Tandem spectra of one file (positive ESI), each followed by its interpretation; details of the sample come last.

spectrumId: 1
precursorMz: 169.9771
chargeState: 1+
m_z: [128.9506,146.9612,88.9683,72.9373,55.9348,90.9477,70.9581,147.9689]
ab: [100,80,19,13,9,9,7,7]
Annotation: Reads as inorganic or metal-containing ion. Observed at 5.8 min.

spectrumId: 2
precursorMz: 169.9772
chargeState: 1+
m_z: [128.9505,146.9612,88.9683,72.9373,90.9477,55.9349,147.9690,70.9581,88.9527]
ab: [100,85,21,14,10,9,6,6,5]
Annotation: Reads as inorganic or metal-containing ion. Observed at 6.4 min.

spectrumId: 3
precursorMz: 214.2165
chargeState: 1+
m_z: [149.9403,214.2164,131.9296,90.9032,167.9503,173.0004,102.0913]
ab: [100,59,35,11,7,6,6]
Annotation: Reads as inorganic or metal-containing ion. Observed at 6.2 min.

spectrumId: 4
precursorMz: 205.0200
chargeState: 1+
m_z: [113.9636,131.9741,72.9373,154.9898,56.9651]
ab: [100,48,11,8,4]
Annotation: Reads as inorganic or metal-containing ion. Observed at 6.1 min.

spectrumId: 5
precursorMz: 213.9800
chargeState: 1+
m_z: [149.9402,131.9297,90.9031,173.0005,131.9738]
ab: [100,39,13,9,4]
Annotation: Reads as inorganic or metal-containing ion. Observed at 6.0 min.

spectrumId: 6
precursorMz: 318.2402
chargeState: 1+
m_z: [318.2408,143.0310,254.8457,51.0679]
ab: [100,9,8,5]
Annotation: Composition C18H33NNaO2+; not identified further. Another ion of the same compound would help confirm this. Observed at 6.2 min.

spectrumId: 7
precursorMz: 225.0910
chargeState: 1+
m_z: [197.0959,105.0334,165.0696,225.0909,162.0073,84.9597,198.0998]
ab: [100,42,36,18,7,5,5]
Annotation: Tentatively methyl 2-hydroxy-2,2-diphenylacetate, COC(=O)C(O)(c1ccccc1)c1ccccc1 (C15H14O3, [M+H-H2O]+). Observed at 5.6 min.
Annotated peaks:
- 105.0334 C7H5O+ (loss of C8H8O)
- 165.0696 C13H9+ (loss of C2H4O2)
- 197.0959 C14H13O+ (loss of CO)
- 225.0909 C15H13O2+ (precursor)
Structure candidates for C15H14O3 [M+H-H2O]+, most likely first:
- methyl 2-hydroxy-2,2-diphenylacetate, COC(=O)C(O)(c1ccccc1)c1ccccc1 68%
- not listed 32%

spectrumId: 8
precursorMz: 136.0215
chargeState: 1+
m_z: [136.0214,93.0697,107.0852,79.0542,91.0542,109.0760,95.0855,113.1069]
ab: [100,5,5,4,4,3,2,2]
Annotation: Reads as inorganic or metal-containing ion. A better scan would help confirm this. Observed at 5.7 min.

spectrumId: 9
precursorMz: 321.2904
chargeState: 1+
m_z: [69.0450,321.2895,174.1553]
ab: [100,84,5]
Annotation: C20H37N2O+; most likely C20H36N2O as [M+H]+. No structure assigned. A better scan would help confirm this. Observed at 6.2 min.
Annotated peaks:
- 69.0450 C3H5N2+
- 321.2895 C20H37N2O+ (precursor)

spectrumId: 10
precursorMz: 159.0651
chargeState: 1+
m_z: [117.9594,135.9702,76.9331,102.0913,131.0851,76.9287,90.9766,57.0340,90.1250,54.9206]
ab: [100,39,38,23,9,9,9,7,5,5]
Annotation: Reads as inorganic or metal-containing ion. Observed at 6.0 min.

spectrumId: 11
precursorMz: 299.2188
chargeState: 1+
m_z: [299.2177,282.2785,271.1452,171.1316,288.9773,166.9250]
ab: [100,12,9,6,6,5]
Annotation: Composition C15H32NaO4+; not identified further. Another ion of the same compound would help confirm this. Observed at 5.8 min.

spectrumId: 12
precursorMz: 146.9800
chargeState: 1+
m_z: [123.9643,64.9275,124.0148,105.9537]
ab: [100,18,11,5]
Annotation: Reads as inorganic or metal-containing ion. A better scan would help confirm this. Observed at 6.3 min.

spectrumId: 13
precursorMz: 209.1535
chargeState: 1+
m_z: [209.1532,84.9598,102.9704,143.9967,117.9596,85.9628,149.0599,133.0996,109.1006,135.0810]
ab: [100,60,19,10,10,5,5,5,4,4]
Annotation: Ion formula probably C13H21O2+. A better scan would help confirm this. Observed at 5.7 min.

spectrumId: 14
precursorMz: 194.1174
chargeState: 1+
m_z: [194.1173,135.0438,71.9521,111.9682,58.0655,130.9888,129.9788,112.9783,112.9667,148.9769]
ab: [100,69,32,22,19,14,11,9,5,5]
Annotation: C11H16NO2+; most likely C11H16NO2 as [M]+. No structure assigned. Observed at 5.7 min.

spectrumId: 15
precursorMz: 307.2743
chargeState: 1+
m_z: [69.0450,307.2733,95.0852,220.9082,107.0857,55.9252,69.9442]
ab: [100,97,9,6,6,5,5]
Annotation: C19H35N2O+; most likely C19H34N2O as [M+H]+. No structure assigned. Observed at 5.9 min.
Annotated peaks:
- 69.0450 C3H5N2+
- 95.0852 C7H11+
- 107.0857 C8H11+
- 307.2733 C19H35N2O+ (precursor)
Structure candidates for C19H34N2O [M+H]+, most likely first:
- 16-imidazol-1-ylhexadecanal, O=CCCCCCCCCCCCCCCCn1ccnc1 22%
- 1-[4-(2-methylcyclohexyl)-4-pentoxybutyl]imidazole, CCCCCOC(CCCn1ccnc1)C1CCCCC1C 5%
- 1-[3-hexoxy-3-(2-methylcyclohexyl)propyl]imidazole, CCCCCCOC(CCn1ccnc1)C1CCCCC1C 4%
- not listed 69%

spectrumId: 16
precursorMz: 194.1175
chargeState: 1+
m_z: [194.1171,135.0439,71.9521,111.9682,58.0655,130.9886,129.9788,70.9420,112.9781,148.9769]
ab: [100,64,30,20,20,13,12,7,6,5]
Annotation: C11H16NO2+; most likely C11H16NO2 as [M]+. No structure assigned. Observed at 6.2 min.
Annotated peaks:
- 58.0655 C3H8N+ (loss of C8H8O2)
- 135.0439 C8H7O2+ (loss of C3H9N)
- 194.1171 C11H16NO2+ (precursor)
Structure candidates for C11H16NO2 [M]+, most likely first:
- (4-carboxyphenyl)methyl-trimethylazanium, C[N+](C)(C)Cc1ccc(C(=O)O)cc1 48%
- (3-carboxyphenyl)methyl-trimethylazanium, C[N+](C)(C)Cc1cccc(C(=O)O)c1 3%
- not listed 49%

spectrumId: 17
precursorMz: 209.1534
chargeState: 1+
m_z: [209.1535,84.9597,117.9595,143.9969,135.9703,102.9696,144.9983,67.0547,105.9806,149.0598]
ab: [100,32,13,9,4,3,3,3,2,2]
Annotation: Composition C13H21O2+; not identified further. A better scan would help confirm this. Observed at 6.2 min.

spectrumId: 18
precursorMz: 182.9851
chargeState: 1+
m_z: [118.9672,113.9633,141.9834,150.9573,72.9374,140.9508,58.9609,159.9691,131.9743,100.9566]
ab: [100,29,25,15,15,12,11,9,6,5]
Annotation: Reads as inorganic or metal-containing ion. Observed at 6.0 min.

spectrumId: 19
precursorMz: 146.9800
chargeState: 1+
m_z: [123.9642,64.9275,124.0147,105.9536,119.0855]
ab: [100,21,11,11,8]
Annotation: Reads as inorganic or metal-containing ion. Observed at 5.7 min.

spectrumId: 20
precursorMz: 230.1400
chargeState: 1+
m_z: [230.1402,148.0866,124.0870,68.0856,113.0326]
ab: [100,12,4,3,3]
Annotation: C12H16N5+; most likely C12H15N5 as [M+H]+. No structure assigned. Observed at 5.8 min.
Annotated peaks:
- 124.0870 C6H10N3+ (loss of C6H6N2)
- 148.0866 C8H10N3+ (loss of C4H6N2)
- 230.1402 C12H16N5+ (precursor)

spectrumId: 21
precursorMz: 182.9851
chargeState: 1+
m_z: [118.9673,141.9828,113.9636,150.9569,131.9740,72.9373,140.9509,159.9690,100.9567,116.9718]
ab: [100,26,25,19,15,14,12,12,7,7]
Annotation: Reads as inorganic or metal-containing ion. Observed at 5.5 min.

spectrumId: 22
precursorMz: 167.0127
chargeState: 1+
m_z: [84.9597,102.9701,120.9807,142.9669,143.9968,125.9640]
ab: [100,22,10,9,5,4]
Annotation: Reads as inorganic or metal-containing ion. Observed at 6.0 min.

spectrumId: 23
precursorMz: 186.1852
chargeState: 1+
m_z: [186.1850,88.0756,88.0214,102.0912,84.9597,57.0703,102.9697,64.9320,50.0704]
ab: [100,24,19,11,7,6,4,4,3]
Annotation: [M+H]+ of C11H23NO; a weak lead is undecanamide, CCCCCCCCCCC(N)=O or something close to it. Observed at 5.5 min.
Annotated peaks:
- 57.0703 C4H9+ (loss of C7H15NO)
- 88.0756 C4H10NO+ (loss of C7H14)
- 102.0912 C5H12NO+ (loss of C6H12)
- 186.1850 C11H24NO+ (precursor)
Structure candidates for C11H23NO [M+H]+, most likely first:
- undecanamide, CCCCCCCCCCC(N)=O 64%
- not listed 36%

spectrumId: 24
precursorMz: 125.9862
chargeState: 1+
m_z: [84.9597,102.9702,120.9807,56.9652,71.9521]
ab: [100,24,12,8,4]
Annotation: Probably not a sample metabolite as such: calcium adduct ion, CaC3H4NO2+. Observed at 5.7 min.

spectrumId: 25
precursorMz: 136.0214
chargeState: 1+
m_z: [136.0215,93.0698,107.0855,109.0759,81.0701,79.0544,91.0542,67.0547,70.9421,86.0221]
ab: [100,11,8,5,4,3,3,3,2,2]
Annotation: Ion formula probably C7H6NS+. Observed at 6.3 min.

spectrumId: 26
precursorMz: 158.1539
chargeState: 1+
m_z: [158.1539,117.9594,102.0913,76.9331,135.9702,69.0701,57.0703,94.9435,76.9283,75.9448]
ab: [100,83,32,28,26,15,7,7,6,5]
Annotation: C9H20NO+; most likely C9H19NO as [M+H]+. No structure assigned. Observed at 5.8 min.

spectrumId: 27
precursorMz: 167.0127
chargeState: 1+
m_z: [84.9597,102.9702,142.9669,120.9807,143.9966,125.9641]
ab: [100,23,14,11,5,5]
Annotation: Reads as inorganic or metal-containing ion. Observed at 5.5 min.

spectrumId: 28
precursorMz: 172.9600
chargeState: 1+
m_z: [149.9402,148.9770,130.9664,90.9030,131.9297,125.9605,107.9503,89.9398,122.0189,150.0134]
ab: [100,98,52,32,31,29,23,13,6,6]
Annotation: Reads as inorganic or metal-containing ion. Observed at 5.7 min.

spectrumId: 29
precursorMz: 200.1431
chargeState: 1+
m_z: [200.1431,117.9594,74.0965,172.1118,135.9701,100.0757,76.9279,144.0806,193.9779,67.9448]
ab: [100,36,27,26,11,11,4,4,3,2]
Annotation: Composition C14H18N+; not identified further. A better scan would help confirm this. Observed at 5.6 min.

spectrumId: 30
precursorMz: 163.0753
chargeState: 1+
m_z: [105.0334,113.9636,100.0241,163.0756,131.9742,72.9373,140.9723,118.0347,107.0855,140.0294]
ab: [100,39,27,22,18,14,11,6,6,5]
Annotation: Composition C10H11O2+; not identified further. Observed at 6.4 min.

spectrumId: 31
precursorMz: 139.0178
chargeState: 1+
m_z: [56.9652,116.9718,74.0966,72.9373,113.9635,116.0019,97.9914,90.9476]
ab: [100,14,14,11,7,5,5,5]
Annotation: Reads as inorganic or metal-containing ion. Observed at 5.7 min.

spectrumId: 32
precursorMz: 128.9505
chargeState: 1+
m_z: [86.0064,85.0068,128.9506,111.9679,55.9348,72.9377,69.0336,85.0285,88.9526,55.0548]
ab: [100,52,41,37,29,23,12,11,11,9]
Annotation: Probably not a sample metabolite as such: iron adduct ion, FeC2H3NO2+. A better scan would help confirm this. Observed at 5.6 min.

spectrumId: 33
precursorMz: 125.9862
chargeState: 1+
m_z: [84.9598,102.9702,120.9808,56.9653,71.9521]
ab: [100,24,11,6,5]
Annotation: Probably not a sample metabolite as such: calcium adduct ion, CaC3H4NO2+. Observed at 6.2 min.

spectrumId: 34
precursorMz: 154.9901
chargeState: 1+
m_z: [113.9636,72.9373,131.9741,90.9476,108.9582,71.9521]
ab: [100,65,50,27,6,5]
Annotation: Reads as inorganic or metal-containing ion. Observed at 5.8 min.

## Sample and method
Organism or sample type: Homo sapiens
MS platform: Q Exactive
Clinical group: sleep deprivation
Extract: methanol-water (4:1)
Sampling clock time: 17:20
Method: C18 positive mode Q Exactive
Material: blood plasma
Time: Visit2
Project: ONR Primary - Human-Plasma
Keywords: GNPS, metabolomics, sleep, humans
MassIVE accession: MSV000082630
